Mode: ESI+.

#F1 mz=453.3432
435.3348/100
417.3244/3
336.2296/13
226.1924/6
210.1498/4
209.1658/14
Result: No annotation. Retention 58.9 min.

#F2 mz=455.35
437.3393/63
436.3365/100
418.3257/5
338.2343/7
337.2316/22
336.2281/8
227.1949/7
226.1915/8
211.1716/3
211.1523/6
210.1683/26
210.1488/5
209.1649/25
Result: Best ion formula, uncertain: C24H45N4O4+. What was isolated is the M+2 isotope of that ion. Retention 59.0 min.

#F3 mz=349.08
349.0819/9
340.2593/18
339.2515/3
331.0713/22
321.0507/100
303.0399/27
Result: Unassigned. Retention 59.1 min.

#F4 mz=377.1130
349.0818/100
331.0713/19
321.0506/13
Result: Not annotated. Retention 59.3 min.

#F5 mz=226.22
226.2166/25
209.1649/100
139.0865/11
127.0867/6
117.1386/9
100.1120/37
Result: Not annotated. Retention 59.3 min.

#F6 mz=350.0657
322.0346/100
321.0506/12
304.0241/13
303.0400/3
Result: No annotation. Retention 59.4 min.

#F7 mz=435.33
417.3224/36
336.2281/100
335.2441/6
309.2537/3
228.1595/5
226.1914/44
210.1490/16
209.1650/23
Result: Not annotated. Retention 59.5 min.

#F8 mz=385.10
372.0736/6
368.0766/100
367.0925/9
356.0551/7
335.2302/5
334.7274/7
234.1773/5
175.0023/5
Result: Unassigned. Retention 59.8 min.

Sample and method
Source given for the study: environmental samples
Instrument: LTQ Orbitrap Velos Pro
Preparation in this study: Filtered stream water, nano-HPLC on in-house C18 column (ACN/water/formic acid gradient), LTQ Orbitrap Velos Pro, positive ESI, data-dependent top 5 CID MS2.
Sample metadata: time: day 14; microcosm type: biotic; setting: Laurel stream; treatment: DBNPA biocide; health: hydraulic fracturing impacted; material: stream water
Study: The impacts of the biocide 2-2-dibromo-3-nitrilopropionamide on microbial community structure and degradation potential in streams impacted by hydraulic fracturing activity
Tags: DBNPA, small molecule, bromine, stream water, fracking, metabolite
MassIVE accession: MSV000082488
